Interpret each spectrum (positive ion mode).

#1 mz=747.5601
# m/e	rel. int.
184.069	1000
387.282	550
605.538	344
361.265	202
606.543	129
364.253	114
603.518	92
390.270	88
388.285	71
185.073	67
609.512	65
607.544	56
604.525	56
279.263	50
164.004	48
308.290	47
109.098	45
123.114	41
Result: Best ion formula, uncertain: C40H80N2O8P+. A better scan would help confirm this. (p = 0.74). tR 745 s.
Peak assignments: 604.525: C38H70NO4+ (C2H10NO4P lost)

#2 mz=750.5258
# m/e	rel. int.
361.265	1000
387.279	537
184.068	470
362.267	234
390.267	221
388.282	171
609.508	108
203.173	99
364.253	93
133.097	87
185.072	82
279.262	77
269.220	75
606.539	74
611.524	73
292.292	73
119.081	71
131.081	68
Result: Losses from the precursor: C2H8NO4P to 609.508. No formula scored well. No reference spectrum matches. tR 747 s.

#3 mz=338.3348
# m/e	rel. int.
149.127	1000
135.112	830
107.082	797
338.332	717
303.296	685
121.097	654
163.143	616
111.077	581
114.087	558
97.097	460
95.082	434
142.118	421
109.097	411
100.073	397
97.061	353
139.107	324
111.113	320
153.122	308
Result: Losses from the precursor: H2O + NH3 to 303.296. No formula scored well. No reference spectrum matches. tR 635 s.

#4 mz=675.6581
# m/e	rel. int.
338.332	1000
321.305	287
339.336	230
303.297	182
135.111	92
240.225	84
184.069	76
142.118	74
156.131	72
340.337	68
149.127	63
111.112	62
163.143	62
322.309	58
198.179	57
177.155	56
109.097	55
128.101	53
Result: The ion at 338.332 would be the monomer if this is a proton-bound dimer. Low-mass fragments fit 163.143 C7H19N2O2+, 135.111 C5H15N2O2+. No formula scored well. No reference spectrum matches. tR 635 s.

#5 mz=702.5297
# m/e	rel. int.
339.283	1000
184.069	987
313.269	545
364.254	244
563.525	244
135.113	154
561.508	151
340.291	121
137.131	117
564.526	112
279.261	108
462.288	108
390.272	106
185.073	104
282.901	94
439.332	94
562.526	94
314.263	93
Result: Losses from the precursor: C2H8NO4P to 561.508. No formula scored well. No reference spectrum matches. tR 555 s.

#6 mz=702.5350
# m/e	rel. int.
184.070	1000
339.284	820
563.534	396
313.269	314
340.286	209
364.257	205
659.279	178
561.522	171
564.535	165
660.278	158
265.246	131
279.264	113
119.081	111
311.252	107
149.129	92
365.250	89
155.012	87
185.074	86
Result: Best ion formula, uncertain: C39H77NO7P+. A better scan would help confirm this. tR 587 s.

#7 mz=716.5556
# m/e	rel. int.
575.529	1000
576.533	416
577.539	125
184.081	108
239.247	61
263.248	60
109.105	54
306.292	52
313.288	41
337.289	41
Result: No formula scored well. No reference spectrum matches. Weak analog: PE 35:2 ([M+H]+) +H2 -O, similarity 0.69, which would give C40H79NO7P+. tR 724 s.

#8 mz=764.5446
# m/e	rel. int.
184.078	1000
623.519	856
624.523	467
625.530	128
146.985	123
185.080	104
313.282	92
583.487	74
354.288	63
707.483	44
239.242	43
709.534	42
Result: Best ion formula, uncertain: C40H79NO10P+. Likely class: Glycerophospholipids. A better scan would help confirm this. (p = 0.76). tR 713 s.
Peak assignments: 709.534: C38H78O9P+ (C2HNO lost); 707.483: C37H72O10P+ (C3H7N lost); 625.530: C38H74O4P+ (C2H5NO6 lost); 623.519: C38H71O6+ (C2H8NO4P lost); 583.487: C35H67O6+ (C5H12NO4P lost); 146.985: C4H4O4P+

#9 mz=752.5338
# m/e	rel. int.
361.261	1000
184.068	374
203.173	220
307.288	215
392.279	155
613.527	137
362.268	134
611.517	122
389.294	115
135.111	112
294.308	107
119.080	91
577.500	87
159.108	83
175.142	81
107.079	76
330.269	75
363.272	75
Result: Losses from the precursor: C2H8NO4P to 611.517. Low-mass fragments fit 135.111 C5H15N2O2+, 119.080 C4H11N2O2+. No formula scored well. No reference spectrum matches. tR 523 s.

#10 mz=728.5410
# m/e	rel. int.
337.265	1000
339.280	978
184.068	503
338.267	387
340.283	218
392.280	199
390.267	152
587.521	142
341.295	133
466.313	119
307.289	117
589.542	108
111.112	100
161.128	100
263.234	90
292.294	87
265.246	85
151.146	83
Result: Losses from the precursor: C2H8NO4P to 587.521. No formula scored well. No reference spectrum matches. tR 632 s.

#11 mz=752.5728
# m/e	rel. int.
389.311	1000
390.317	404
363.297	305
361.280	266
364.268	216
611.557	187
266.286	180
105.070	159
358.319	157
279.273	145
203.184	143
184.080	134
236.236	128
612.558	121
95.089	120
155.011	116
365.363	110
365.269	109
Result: Low-mass fragments fit 105.070 C8H9+. No formula scored well. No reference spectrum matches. tR 774 s.

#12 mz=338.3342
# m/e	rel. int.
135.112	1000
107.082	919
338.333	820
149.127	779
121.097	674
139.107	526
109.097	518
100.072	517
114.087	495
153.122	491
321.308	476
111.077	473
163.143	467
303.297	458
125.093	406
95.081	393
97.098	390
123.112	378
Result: Losses from the precursor: NH3 to 321.308, H2O + NH3 to 303.297. No formula scored well. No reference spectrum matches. tR 633 s.

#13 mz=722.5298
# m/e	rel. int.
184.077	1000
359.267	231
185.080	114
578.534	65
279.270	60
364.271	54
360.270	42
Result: Best ion formula, uncertain: C38H77NO9P+. tR 711 s.

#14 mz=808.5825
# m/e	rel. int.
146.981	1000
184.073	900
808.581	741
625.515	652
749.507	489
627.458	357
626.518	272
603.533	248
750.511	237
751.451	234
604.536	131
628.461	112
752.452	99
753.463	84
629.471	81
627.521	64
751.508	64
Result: Composition C46H83NO8P+; not identified further. Likely class: Glycerophospholipids. A better scan would help confirm this. (p = 0.92). tR 562 s.
Peak assignments: 808.581: C46H83NO8P+ (precursor); 749.507: C43H74O8P+ (C3H9N lost); 604.536: C35H75NO4P+; 603.533: C39H71O4+

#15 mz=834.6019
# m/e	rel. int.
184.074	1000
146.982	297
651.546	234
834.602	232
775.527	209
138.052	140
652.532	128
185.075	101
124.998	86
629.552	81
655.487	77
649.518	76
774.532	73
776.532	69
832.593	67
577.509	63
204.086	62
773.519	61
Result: Probably PC 40:6, C48H84NO8P, as [M+H]+. (p = 0.81). tR 658 s.
Peak assignments: 834.602: C48H85NO8P+ (precursor); 775.527: C45H76O8P+ (C3H9N lost); 629.552: C41H73O4+; 204.086: C8H14NO5+

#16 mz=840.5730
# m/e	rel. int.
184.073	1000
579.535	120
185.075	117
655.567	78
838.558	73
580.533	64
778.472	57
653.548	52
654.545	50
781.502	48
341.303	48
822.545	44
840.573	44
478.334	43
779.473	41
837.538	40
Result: Probably PC 38:5;O2, C46H82NO10P, as [M+H]+. (p = 0.76). tR 594 s.
Peak assignments: 840.573: C46H83NO10P+ (precursor); 781.502: C43H74O10P+ (C3H9N lost); 655.567: C43H75O4+ (C3H8NO6P lost); 341.303: C21H41O3+

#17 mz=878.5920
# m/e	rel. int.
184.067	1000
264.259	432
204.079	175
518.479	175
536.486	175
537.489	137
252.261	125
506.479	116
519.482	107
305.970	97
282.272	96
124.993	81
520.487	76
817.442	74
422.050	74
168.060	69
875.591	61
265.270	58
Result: Best ion formula, uncertain: C47H86NNaO10P+. Another ion of the same compound would help confirm this. tR 533 s.

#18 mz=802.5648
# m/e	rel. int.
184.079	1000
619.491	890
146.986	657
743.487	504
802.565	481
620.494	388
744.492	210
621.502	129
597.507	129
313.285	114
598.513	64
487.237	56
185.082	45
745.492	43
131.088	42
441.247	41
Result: Best ion formula, uncertain: C45H82NNaO7P+. Another ion of the same compound would help confirm this. tR 694 s.

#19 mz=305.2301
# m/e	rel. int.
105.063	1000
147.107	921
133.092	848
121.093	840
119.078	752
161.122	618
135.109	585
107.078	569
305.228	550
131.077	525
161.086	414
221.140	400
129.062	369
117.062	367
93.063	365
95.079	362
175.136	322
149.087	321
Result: No formula scored well. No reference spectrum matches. tR 516 s.

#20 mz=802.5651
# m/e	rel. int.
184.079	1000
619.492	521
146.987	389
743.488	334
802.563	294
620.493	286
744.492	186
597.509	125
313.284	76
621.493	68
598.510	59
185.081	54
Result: Best ion formula, uncertain: C45H82NNaO7P+. Another ion of the same compound would help confirm this. (p = 0.54). tR 693 s.
Peak assignments: 802.563: C45H82NNaO7P+ (precursor); 744.492: C41H72NNaO7P+ (C4H10 lost)

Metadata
Organism or sample type: Homo sapiens
Acquired on: maXis
Study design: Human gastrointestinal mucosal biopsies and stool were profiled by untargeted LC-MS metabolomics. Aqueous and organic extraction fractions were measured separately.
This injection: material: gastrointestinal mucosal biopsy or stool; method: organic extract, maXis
Project: Human dataset
Tags: Human, Gastrointestinal tract
